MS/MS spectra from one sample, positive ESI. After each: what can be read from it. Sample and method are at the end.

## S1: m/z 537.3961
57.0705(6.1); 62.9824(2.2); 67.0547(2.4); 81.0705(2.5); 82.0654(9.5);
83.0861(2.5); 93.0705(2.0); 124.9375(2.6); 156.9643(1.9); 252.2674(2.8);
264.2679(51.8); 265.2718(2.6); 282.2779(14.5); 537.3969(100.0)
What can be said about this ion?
By mass alone: 82.0654 C5H8N+, 57.0705 C4H9+. Elutes at 320 s.

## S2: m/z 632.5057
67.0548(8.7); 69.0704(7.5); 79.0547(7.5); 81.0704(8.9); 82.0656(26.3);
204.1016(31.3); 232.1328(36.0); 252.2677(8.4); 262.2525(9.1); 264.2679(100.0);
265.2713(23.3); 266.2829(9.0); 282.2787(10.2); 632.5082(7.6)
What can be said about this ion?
By mass alone: 82.0656 C5H8N+, 81.0704 C6H9+, 79.0547 C6H7+, 69.0704 C5H9+, 67.0548 C5H7+. Candidate ion formulas, none certain: C42H66NO3+ 0.31. Elutes at 324 s.

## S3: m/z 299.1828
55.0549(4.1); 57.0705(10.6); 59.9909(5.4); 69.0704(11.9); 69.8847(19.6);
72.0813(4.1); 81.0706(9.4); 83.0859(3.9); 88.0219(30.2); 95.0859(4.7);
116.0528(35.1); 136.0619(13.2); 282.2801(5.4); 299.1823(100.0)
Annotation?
By mass alone: 95.0859 C7H11+, 83.0859 C6H11+, 81.0706 C6H9+, 72.0813 C4H10N+, 69.0704 C5H9+, 57.0705 C4H9+, 55.0549 C4H7+. Elutes at 326 s.

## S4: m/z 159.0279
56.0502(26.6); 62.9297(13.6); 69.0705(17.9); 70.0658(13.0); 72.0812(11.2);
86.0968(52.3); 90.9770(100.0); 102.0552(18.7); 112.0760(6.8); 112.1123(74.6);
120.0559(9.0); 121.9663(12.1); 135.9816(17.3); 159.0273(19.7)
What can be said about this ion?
No annotation. Elutes at 329 s.

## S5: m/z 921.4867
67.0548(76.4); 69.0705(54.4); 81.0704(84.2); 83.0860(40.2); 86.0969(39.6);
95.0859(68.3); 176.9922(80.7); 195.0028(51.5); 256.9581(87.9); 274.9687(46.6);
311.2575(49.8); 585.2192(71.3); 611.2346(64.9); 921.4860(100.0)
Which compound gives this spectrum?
By mass alone: 95.0859 C7H11+, 86.0969 C5H12N+, 83.0860 C6H11+, 81.0704 C6H9+, 69.0705 C5H9+, 67.0548 C5H7+. Elutes at 332 s.

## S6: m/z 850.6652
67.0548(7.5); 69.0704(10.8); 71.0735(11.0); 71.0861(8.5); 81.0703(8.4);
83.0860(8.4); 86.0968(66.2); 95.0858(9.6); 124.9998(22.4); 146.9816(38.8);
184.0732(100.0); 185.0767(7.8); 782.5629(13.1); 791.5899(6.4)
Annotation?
Peaks explained: 146.9816 C2H5NaO4P+, 95.0858 C7H11+, 86.0968 C5H12N+, 69.0704 C5H9+. Ion formula probably C48H94NNaO7P+. Class: Glycerophospholipids. Confidence 0.78. Elutes at 332 s.

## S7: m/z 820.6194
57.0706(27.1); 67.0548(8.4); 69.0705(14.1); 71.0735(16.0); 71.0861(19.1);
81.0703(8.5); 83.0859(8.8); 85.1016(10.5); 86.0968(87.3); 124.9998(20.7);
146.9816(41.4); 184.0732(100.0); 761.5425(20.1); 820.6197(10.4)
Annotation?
Likely the lipid PC O-40:6 (C48H86NO7P, [M+H]+). Confidence 0.75. Elutes at 333 s.

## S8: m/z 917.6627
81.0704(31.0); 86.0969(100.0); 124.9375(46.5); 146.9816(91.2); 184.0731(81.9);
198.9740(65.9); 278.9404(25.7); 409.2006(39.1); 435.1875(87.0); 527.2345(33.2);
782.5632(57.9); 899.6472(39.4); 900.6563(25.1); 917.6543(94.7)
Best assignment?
By mass alone: 86.0969 C5H12N+, 81.0704 C6H9+. Elutes at 333 s.

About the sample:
Organism or sample type: Mus musculus
Mass spectrometer: Q Exactive Plus
Preparation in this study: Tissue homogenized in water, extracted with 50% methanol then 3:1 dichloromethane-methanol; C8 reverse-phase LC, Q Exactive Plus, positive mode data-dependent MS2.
Run details: intestine segment position: C; time: 10 days of treatment; treatment: carnitine; health: acute Chagas disease (T. cruzi infected); material: large intestine tissue
Study: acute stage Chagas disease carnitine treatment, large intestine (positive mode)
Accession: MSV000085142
